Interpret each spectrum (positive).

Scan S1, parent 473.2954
Minor, 5-20%: 84.045 [C4H6NO+] / 116.070 [C5H10NO2+] / 130.066 / 130.106 / 132.099 / 199.177 / 200.140 [C9H18N3O2+] / 211.103 [C5H15N4O5+] / 227.176 [C12H23N2O2+] / 229.156 [C11H21N2O3+] / 231.173 [C16H23O+] / 242.150 / 246.184 [C16H24NO+] / 325.193 / 343.197 [C15H27N4O5+] / 360.218 [C21H30NO4+] / 461.258 / 469.861 / 471.265 | Major, 20-50%: 84.080 [C5H10N+] / 120.079 / 126.054 [C6H8NO2+] / 136.076 [C8H10NO+] / 201.124 [C9H17N2O3+] / 229.116 / 245.135 / 245.186 [C12H25N2O3+] / 342.203 / 455.287 [C22H39N4O6+ (loss of H2O)] / 469.059 / 469.258 / 469.462 / 469.659 | Dominant, above 50% of base peak: 86.097 [C5H12N+] / 129.103 [C6H13N2O+] / 473.296 [C22H41N4O7+ (precursor)]
-> Best ion formula, uncertain: C22H41N4O7+. RT = 207 s

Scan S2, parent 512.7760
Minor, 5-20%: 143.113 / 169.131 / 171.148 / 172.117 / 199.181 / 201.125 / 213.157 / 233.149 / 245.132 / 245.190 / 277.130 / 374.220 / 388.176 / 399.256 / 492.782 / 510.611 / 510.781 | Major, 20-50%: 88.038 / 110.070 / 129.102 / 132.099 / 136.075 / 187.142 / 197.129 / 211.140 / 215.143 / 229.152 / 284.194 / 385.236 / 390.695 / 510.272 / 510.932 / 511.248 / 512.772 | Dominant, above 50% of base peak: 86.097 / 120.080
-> By mass alone: 120.080 C8H10N+, 88.038 C3H6NO2+, 86.097 C5H12N+. Often a marker: 120.080 (phenylalanine immonium), 86.097 (leucine or isoleucine immonium); isomers are possible. RT = 218 s

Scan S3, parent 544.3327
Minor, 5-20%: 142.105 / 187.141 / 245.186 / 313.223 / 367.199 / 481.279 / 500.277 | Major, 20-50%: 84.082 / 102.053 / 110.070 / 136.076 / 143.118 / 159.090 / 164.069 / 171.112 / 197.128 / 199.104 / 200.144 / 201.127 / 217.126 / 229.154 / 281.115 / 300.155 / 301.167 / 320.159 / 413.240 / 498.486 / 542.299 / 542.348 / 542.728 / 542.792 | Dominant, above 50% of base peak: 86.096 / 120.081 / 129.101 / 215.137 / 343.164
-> By mass alone: 136.076 C8H10NO+, 120.081 C8H10N+, 86.096 C5H12N+. Often a marker: 136.076 (tyrosine immonium), 120.081 (phenylalanine immonium), 86.096 (leucine or isoleucine immonium); isomers are possible. RT = 205 s

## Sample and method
Species: Mus musculus
Mass spectrometer: maXis
Study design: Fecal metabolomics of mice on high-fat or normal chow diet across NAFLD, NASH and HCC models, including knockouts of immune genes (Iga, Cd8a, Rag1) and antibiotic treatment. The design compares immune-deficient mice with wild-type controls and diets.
Sample: genotype: wild type; health: NASH, obesity, HCC; extract: ethanol-water (9:1); antibiotics: none; strain: C57Bl/6; method: reverse phase C18, ESI positive, maXis Impact HD; material: feces; time: 11 months; treatment: high-fat diet
Project: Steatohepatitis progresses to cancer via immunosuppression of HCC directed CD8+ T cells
